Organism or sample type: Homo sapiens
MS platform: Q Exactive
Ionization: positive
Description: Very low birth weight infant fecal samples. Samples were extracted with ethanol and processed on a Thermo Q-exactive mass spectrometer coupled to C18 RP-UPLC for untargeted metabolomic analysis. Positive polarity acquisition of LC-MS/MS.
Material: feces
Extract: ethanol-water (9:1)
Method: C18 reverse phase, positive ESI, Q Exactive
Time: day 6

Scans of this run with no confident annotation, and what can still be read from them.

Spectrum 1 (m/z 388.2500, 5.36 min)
89.0598/100 C4H9O2+, 133.0859/59 C6H13O3+, 177.1122/21 C8H17O4+, 371.2276/20 C16H35O9+ (NH3 lost), 184.8892/10, 252.8754/5, 134.0893/5, 372.2303/4, 221.1384/4, 87.0442/4 C4H7O2+, 283.1744/3
Result: [M+NH4]+ of C16H34O9, probably Octaethylene glycol, OCCOCCOCCOCCOCCOCCOCCOCCO. Class: Organooxygen compounds.
Structure candidates for C16H34O9 [M+NH4]+, most likely first: Octaethylene glycol, OCCOCCOCCOCCOCCOCCOCCOCCO, p=0.89; other, p=0.11

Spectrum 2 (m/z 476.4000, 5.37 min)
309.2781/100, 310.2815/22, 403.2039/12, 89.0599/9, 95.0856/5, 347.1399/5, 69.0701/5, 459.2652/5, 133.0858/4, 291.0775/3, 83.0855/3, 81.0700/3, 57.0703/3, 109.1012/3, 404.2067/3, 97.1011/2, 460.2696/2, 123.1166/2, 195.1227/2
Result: Fragments with one fitting formula: 95.0856 C7H11+, 89.0599 C4H9O2+.

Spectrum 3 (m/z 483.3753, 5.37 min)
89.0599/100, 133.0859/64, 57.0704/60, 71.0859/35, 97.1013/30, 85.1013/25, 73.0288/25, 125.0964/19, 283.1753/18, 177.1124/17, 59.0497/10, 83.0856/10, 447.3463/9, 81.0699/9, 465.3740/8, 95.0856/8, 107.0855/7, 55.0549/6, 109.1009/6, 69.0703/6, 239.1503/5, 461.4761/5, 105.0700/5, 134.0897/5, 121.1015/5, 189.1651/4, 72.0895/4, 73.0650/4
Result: Fragments with one fitting formula: 109.1009 C8H13+, 107.0855 C8H11+, 105.0700 C8H9+, 97.1013 C7H13+, 95.0856 C7H11+, 89.0599 C4H9O2+, 85.1013 C6H13+, 83.0856 C6H11+, 81.0699 C6H9+, 73.0288 C3H5O2+, 71.0859 C5H11+, 69.0703 C5H9+, 59.0497 C3H7O+, 57.0704 C4H9+, 55.0549 C4H7+.

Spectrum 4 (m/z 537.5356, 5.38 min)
282.2781/100 C18H36NO+, 281.2947/31 C18H37N2+, 299.3052/24 C18H39N2O+, 283.2823/17, 537.5372/5 C34H69N2O2+ (precursor), 300.3091/4, 57.0704/4 C4H9+, 89.0597/3, 71.0859/3, 85.1012/2
Result: [M+H]+ of C34H68N2O2; a weak lead is N-[2-(hexadecanoylamino)ethyl]hexadecanamide, CCCCCCCCCCCCCCCC(=O)NCCNC(=O)CCCCCCCCCCCCCCC or something close to it. Class: Fatty Acyls.
Structure candidates for C34H68N2O2 [M+H]+, most likely first: N-[2-(hexadecanoylamino)ethyl]hexadecanamide, CCCCCCCCCCCCCCCC(=O)NCCNC(=O)CCCCCCCCCCCCCCC, p=0.68; other, p=0.32

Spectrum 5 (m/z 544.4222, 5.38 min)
227.1279/100 C12H19O4+, 245.1386/55 C12H21O5+, 125.0961/50 C8H13O+, 189.1121/49 C9H17O4+, 509.3840/46 C30H53O6+ (H2O + NH3 lost), 339.2896/45 C21H39O3+, 97.1012/38 C7H13+, 95.0855/20 C7H11+, 510.3885/19, 81.0701/18 C6H9+, 83.0857/18 C6H11+, 107.0857/16 C8H11+, 55.0548/12 C4H7+, 109.1012/12 C8H13+, 121.1012/11 C9H13+, 69.0703/11 C5H9+, 67.0546/9 C5H7+, 171.1020/9 C9H15O3+, 153.0184/9 C7H5O4+, 228.1310/8, 340.2933/8, 57.0703/8 C4H9+, 143.1068/8 C8H15O2+, 93.0700/7 C7H9+, 71.0860/6 C5H11+, 246.1399/6, 135.1168/4 C10H15+, 79.0544/4 C6H7+
Result: Best ion formula, uncertain: C30H58NO7+.

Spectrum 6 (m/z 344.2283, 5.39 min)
163.0754/100 C10H11O2+, 89.0598/77 C4H9O2+, 105.0335/70 C7H5O+, 133.0859/52 C6H13O3+, 327.2008/21 C14H31O8+ (NH3 lost), 184.0732/19 C9H12O4+•, 164.0786/12, 177.1121/12 C8H17O4+, 264.2682/10, 106.0368/8, 328.2037/4, 80.9480/4, 86.0965/4, 57.0704/4, 87.0441/4, 134.0893/3, 90.0631/3, 265.2708/3
Result: [M+NH4]+ of C14H30O8, probably heptaethylene glycol, OCCOCCOCCOCCOCCOCCOCCO. Class: Organooxygen compounds.
Structure candidates for C14H30O8 [M+NH4]+, most likely first: heptaethylene glycol, OCCOCCOCCOCCOCCOCCOCCO, p=0.88; other, p=0.12

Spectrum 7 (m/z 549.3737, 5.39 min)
549.3743/100 C30H54NaO7+ (precursor), 87.0443/46 C4H7O2+, 59.0496/26 C3H7O+, 89.0600/25, 157.1224/24 C9H17O2+, 199.1326/17 C11H19O3+, 57.0704/13 C4H9+, 85.1011/12 C6H13+, 133.0864/9, 71.0859/6 C5H11+, 69.0701/5 C5H9+, 139.1118/5 C9H15O+, 81.0698/5 C6H9+, 211.0949/5 C9H16NaO4+, 83.0856/4 C6H11+, 117.0905/4 C6H13O2+, 95.0857/4 C7H11+, 447.3443/3, 73.0288/3 C3H5O2+, 195.1225/3 C8H19O5+, 113.0957/3 C7H13O+, 329.1892/3, 90.9768/3, 97.1014/3 C7H13+, 438.0765/3, 311.2608/3, 102.8496/2, 67.0548/2 C5H7+
Result: Best ion formula, uncertain: C30H54NaO7+.

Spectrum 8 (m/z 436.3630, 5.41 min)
89.0598/100, 73.0287/81 C3H5O2+, 195.1228/80 C8H19O5+, 133.0860/44, 71.0859/38 C5H11+, 57.0704/38 C4H9+, 85.1012/25 C6H13+, 391.3409/25 C22H47O5+ (CH3NO lost), 223.1178/10 C9H19O6+, 97.1012/10 C7H13+, 95.0856/10 C7H11+, 107.0702/9 C4H11O3+, 177.1120/8, 324.2817/8, 83.0857/8 C6H11+, 155.0105/8, 69.0703/4 C5H9+, 81.0701/4 C6H9+, 151.0963/4 C6H15O4+, 87.0441/4, 392.3436/4, 121.1009/4, 123.1165/3, 59.0497/3, 135.1169/3, 67.0547/3, 205.1055/3, 149.1327/3
Result: Ion C23H50NO6+, likely [M+NH4]+ of C23H46O6; structure open. Class: Carboxylic acids and derivatives.
Structure candidates for C23H46O6 [M+NH4]+, most likely first: CCCCCCCCCCCCCCOCCOCCOCCOCCOC=O (in silico), p=0.21; other, p=0.79

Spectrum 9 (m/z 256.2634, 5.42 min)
256.2634/100 C16H34NO+ (precursor), 89.0599/11, 84.0810/11 C5H10N+, 69.0703/11 C5H9+, 70.0655/10 C4H8N+, 83.0857/8 C6H11+, 239.1488/8, 55.0547/7 C4H7+, 97.1011/6 C7H13+, 133.0860/6, 57.0705/6 C4H9+, 71.0858/5 C5H11+, 238.2528/3 C16H32N+ (H2O lost), 81.0699/2 C6H9+, 95.0855/2 C7H11+, 67.0545/2 C5H7+, 85.1015/2 C6H13+, 87.0441/1, 56.0500/1 C3H6N+, 240.1516/1, 111.1167/1 C8H15+, 98.0964/1 C6H12N+, 177.1118/1, 239.2563/1, 151.0967/1, 87.9768/1, 85.0840/1, 215.0926/1
Result: Ion C16H34NO+, likely [M+H]+ of C16H33NO; structure open.

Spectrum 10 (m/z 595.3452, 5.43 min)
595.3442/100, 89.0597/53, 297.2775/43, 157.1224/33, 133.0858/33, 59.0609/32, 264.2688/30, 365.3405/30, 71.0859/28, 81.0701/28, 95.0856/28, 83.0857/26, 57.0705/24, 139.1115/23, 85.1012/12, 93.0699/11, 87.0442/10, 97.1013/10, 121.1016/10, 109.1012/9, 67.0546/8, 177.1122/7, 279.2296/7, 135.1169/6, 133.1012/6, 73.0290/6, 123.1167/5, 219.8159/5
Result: Fragments with one fitting formula: 135.1169 C10H15+, 133.1012 C10H13+, 123.1167 C9H15+, 121.1016 C9H13+, 109.1012 C8H13+, 97.1013 C7H13+, 95.0856 C7H11+, 93.0699 C7H9+, 89.0597 C4H9O2+, 87.0442 C4H7O2+, 85.1012 C6H13+, 83.0857 C6H11+, 81.0701 C6H9+, 73.0290 C3H5O2+, 71.0859 C5H11+, 67.0546 C5H7+, 59.0609 C2H7N2+, 57.0705 C4H9+.

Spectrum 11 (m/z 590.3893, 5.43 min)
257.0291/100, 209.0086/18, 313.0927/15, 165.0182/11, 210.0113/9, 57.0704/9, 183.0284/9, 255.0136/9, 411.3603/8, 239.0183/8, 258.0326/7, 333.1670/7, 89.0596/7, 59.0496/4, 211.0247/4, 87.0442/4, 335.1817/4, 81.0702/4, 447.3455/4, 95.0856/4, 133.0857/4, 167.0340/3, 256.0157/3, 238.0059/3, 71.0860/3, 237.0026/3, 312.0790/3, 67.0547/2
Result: Fragments with one fitting formula: 89.0596 C4H9O2+, 57.0704 C4H9+.

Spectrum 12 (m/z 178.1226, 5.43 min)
178.1225/100 C11H16NO+ (precursor), 119.0492/44 C8H7O+ (C3H9N lost), 58.0656/19 C3H8N+, 91.0543/9 C7H7+ (C4H9NO lost), 73.0287/6, 120.0523/4, 136.0869/2, 59.0734/2, 88.0217/2, 126.0663/1, 137.0819/1, 137.1073/1, 137.0708/1
Result: Ion formula C11H16NO+; adduct and structure open. A better scan would help confirm this.
Structure candidates for C11H16NO [M]+, most likely first: (2-formylphenyl)methyl-trimethylazanium, C[N+](C)(C)Cc1ccccc1C=O, p=0.07; (3-formylphenyl)methyl-trimethylazanium, C[N+](C)(C)Cc1cccc(C=O)c1, p=0.04; other, p=0.89

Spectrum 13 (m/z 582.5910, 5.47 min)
282.2780/100 C18H36NO+, 281.2948/39 C18H37N2+, 299.3050/30 C18H39N2O+, 537.5353/23 C34H69N2O2+ (C2H7N lost), 283.2823/18, 89.0598/10, 538.5389/10, 71.0858/7 C5H11+, 57.0704/7 C4H9+, 133.0857/7, 73.0286/6 C3H5O2+, 300.3078/6, 85.1013/5 C6H13+, 81.0700/3, 177.1121/2
Result: Best ion formula, uncertain: C36H76N3O2+.
Structure candidates for C36H72N2O2 [M+NH4]+, most likely first: N-[2-(hexadecanoylamino)ethyl]octadecanamide, CCCCCCCCCCCCCCCCCC(=O)NCCNC(=O)CCCCCCCCCCCCCCC, p=0.16; other, p=0.84

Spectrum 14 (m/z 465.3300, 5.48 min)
89.0598/100, 465.3338/94 C29H46NaO3+ (precursor), 133.0859/55, 73.0289/49 C3H5O2+, 57.0704/35 C4H9+, 71.0858/30 C5H11+, 239.1487/30, 85.1012/26 C6H13+, 421.3527/14, 115.0756/12 C6H11O2+, 83.0858/11 C6H11+, 209.1165/9, 69.0701/8 C5H9+, 177.1128/7, 109.1017/6 C8H13+, 182.7981/6, 240.9645/6, 175.8003/6, 93.0699/5 C7H9+, 54.9270/5, 52.8950/4
Result: Best ion formula, uncertain: C29H46NaO3+. Another ion of the same compound would help confirm this.

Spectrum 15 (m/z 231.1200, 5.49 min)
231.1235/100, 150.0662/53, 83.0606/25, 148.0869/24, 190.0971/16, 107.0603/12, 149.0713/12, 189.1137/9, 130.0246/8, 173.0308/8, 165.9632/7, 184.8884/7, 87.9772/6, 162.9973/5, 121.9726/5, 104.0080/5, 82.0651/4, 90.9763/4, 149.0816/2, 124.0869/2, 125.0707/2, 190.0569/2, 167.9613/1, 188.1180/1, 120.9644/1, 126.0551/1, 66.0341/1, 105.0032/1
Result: Fragments with one fitting formula: 107.0603 C6H7N2+, 83.0606 C4H7N2+, 82.0651 C5H8N+.

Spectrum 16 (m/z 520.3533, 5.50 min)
363.1720/100 C20H28O4P+, 307.1090/55 C16H20O4P+, 419.2351/49 C24H36O4P+, 251.0464/41 C12H12O4P+, 57.0704/31 C4H9+, 89.0599/25, 364.1741/22, 475.2953/20 C28H44O4P+ (C2H7N lost), 71.0859/16 C5H11+, 133.0859/16, 59.0497/15 C3H7O+, 87.0442/14, 85.1014/13 C6H13+, 492.4031/11, 308.1120/10, 420.2385/10, 117.0909/4, 252.0493/4, 69.0704/4, 476.3010/3, 177.1121/3, 73.0651/3, 493.4052/2, 152.8719/2, 123.1169/2, 81.0698/2, 288.6937/2, 153.1269/2
Result: Tentatively bis(2,4-ditert-butylphenyl) ethyl phosphate, CCOP(=O)(Oc1ccc(C(C)(C)C)cc1C(C)(C)C)Oc1ccc(C(C)(C)C)cc1C(C)(C)C (C30H47O4P, [M+NH4]+).
Structure candidates for C30H47O4P [M+NH4]+, most likely first: bis(2,4-ditert-butylphenyl) ethyl phosphate, CCOP(=O)(Oc1ccc(C(C)(C)C)cc1C(C)(C)C)Oc1ccc(C(C)(C)C)cc1C(C)(C)C, p=0.63; other, p=0.37

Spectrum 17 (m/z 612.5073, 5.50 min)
89.0598/100, 133.0860/55, 425.3423/48, 57.0704/31 C4H9+, 71.0857/29 C5H11+, 85.1012/22 C6H13+, 59.0496/21 C3H7O+, 177.1120/16, 87.0442/13 C4H7O2+, 81.0701/13 C6H9+, 109.1011/12 C8H13+, 73.0652/8 C4H9O+, 95.0856/7 C7H11+, 69.0703/7 C5H9+, 73.0287/7 C3H5O2+, 97.1014/6 C7H13+, 83.0857/6 C6H11+, 135.1172/5 C10H15+, 447.3470/5, 147.1168/5 C11H15+, 137.0965/4 C9H13O+, 74.0968/4, 105.0704/4, 131.0204/4, 121.1007/4, 57.0339/4, 99.0443/4, 279.2327/3
Result: Ion C32H70NO9+, likely [M+NH4]+ of C32H66O9; structure open.
Structure candidates for C32H66O9 [M+NH4]+, most likely first: CCCCCCCCCCCCCCCCOCCOCCOCCOCCOCCOCCOCCOCCO, p=0.47; other, p=0.53

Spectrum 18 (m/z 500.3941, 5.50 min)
209.1173/100 C12H17O3+, 81.0701/49 C6H9+, 167.1068/46 C10H15O2+, 465.3572/31 C28H49O5+ (H2O + NH3 lost), 191.1066/26 C12H15O2+, 149.0963/22 C10H13O+, 163.1118/17 C11H15O+, 101.0598/17 C5H9O2+, 227.1279/16 C12H19O4+, 210.1202/12, 129.0545/11 C6H9O3+, 466.3614/7, 109.1011/7 C8H13+, 57.0705/7 C4H9+, 95.0855/6 C7H11+, 181.1227/6 C11H17O2+, 121.1011/6 C9H13+, 71.0858/5 C5H11+, 107.0855/5 C8H11+, 131.0854/5 C10H11+, 83.0493/4 C5H7O+, 192.1104/4, 139.0749/4 C8H11O2+, 99.0805/4, 83.0857/4, 125.0596/4, 168.1100/4, 111.0805/4
Result: Ion C28H54NO6+, likely [M+NH4]+ of C28H50O6; structure open. A better scan would help confirm this.

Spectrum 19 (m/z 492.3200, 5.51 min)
363.1722/100 C20H28O4P+, 307.1089/64 C16H20O4P+, 251.0466/49 C12H12O4P+, 419.2347/43 C24H36O4P+ (C4H11N lost), 364.1758/21, 475.2971/14 C28H44O4P+ (NH3 lost), 57.0704/13 C4H9+, 420.2379/12, 308.1124/10, 252.0499/6, 476.3000/5, 181.0835/3, 59.0496/2
Result: Tentatively bis(2,4-ditert-butylphenyl) hydrogen phosphate, CC(C)(C)c1ccc(OP(=O)(O)Oc2ccc(C(C)(C)C)cc2C(C)(C)C)c(C(C)(C)C)c1 (C28H43O4P, [M+NH4]+). Class: Organic phosphoric acids and derivatives.
Structure candidates for C28H43O4P [M+NH4]+, most likely first: bis(2,4-ditert-butylphenyl) hydrogen phosphate, CC(C)(C)c1ccc(OP(=O)(O)Oc2ccc(C(C)(C)C)cc2C(C)(C)C)c(C(C)(C)C)c1, p=0.64; bis(2,6-ditert-butylphenyl) hydrogen phosphate, CC(C)(C)c1cccc(C(C)(C)C)c1OP(=O)(O)Oc1c(C(C)(C)C)cccc1C(C)(C)C, p=0.04; bis(3,5-ditert-butylphenyl) hydrogen phosphate, CC(C)(C)c1cc(OP(=O)(O)Oc2cc(C(C)(C)C)cc(C(C)(C)C)c2)cc(C(C)(C)C)c1, p=0.03; other, p=0.29
